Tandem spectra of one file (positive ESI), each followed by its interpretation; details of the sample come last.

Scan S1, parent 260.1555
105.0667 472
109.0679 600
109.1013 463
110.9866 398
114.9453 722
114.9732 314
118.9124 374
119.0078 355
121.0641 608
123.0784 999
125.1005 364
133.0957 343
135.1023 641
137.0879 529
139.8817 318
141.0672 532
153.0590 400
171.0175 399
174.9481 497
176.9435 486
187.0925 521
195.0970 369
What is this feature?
Unassigned. Eluted at 13.9 min.

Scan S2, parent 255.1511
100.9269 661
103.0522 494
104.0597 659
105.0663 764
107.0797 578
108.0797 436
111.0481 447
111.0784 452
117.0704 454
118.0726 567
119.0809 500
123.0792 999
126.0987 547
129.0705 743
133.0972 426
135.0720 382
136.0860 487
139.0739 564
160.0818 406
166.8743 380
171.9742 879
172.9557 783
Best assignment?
By mass alone: 129.0705 C10H9+, 117.0704 C9H9+. Eluted at 13.9 min.

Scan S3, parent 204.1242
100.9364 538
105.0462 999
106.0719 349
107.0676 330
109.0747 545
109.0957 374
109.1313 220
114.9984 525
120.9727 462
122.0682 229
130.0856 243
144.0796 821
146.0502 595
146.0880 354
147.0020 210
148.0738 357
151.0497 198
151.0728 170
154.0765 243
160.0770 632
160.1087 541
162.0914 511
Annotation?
Not annotated. Eluted at 13.9 min.

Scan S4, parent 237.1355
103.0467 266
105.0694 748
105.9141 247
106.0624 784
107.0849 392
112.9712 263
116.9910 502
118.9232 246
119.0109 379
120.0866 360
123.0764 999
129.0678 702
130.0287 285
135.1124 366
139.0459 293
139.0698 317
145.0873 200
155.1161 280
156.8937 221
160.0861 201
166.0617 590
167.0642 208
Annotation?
By mass alone: 135.1124 C5H15N2O2+, 107.0849 C8H11+, 105.0694 C8H9+. Eluted at 14.0 min.

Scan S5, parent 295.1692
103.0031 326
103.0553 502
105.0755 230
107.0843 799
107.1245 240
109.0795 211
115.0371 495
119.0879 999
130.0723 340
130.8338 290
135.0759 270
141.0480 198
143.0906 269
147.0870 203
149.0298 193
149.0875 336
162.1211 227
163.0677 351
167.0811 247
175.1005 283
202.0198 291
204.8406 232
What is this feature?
By mass alone: 103.0553 C8H7+. Eluted at 14.2 min.

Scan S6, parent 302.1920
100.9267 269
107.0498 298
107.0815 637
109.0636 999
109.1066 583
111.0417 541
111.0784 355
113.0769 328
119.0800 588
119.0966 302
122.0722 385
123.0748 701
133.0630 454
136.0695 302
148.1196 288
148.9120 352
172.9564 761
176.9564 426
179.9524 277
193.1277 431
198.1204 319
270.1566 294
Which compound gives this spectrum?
By mass alone: 107.0815 C3H11N2O2+. Eluted at 14.3 min.

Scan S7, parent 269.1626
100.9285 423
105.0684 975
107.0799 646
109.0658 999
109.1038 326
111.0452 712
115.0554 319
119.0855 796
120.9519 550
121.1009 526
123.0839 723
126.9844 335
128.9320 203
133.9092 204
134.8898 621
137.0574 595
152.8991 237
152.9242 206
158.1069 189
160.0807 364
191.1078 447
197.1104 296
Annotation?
By mass alone: 121.1009 C9H13+, 119.0855 C9H11+, 109.0658 C7H9O+. Eluted at 14.5 min.

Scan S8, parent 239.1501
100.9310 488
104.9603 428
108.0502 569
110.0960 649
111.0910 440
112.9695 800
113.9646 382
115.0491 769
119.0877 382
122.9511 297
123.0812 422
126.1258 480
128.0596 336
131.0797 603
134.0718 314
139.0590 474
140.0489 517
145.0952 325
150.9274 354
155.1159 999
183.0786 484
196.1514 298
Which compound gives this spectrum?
By mass alone: 111.0910 C6H11N2+, 110.0960 C7H12N+. Eluted at 14.7 min.

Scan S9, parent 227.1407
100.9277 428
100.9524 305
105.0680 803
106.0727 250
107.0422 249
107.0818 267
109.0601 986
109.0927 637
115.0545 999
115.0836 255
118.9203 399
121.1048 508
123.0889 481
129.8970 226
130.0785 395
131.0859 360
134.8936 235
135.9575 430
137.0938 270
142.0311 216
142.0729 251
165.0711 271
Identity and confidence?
By mass alone: 131.0859 C10H11+, 107.0818 C3H11N2O2+. Eluted at 14.7 min.

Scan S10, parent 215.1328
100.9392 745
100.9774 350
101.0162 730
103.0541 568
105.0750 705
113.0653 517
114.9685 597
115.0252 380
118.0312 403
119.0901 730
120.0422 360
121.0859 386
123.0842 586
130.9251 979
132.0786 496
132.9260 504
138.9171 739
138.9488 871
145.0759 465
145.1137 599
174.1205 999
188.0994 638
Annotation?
Unknown. Eluted at 14.8 min.

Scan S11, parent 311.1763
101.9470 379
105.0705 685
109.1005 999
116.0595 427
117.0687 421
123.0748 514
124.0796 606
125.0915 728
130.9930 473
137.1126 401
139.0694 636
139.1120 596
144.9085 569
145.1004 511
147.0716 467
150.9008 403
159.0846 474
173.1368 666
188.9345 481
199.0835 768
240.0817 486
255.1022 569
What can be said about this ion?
By mass alone: 139.1120 C9H15O+, 105.0705 C8H9+. Eluted at 14.8 min.

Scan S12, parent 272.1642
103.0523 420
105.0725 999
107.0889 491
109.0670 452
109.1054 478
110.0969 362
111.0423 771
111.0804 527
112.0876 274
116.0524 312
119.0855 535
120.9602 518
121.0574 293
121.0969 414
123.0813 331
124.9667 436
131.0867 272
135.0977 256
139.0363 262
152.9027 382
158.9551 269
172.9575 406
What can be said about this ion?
Ion formula probably C17H22NO2+. Some main peaks are unassigned, so the spectrum may be mixed. Eluted at 15.0 min.

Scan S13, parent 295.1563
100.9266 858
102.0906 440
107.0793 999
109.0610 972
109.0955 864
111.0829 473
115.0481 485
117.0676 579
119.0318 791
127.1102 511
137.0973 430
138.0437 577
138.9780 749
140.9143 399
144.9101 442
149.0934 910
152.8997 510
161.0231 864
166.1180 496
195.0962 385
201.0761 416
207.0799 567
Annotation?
Not annotated. Eluted at 15.1 min.

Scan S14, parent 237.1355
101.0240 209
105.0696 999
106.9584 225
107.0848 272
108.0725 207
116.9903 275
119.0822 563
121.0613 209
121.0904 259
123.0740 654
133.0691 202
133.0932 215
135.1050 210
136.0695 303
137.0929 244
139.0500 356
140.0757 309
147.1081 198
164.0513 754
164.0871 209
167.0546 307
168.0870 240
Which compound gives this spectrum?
By mass alone: 139.0500 C6H7N2O2+, 105.0696 C8H9+. Eluted at 15.2 min.

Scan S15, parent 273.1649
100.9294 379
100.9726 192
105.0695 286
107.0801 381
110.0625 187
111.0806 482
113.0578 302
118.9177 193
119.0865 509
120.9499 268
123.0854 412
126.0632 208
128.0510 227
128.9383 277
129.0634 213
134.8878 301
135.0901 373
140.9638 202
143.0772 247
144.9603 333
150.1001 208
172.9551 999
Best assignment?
By mass alone: 105.0695 C8H9+. Eluted at 15.3 min.

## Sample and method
Listed for the study as a whole: rat, mouse
Instrument: 6530 QTOF/MS
Preparation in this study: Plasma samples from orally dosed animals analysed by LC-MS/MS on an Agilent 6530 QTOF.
Time: 1 h
Material: plasma
Study: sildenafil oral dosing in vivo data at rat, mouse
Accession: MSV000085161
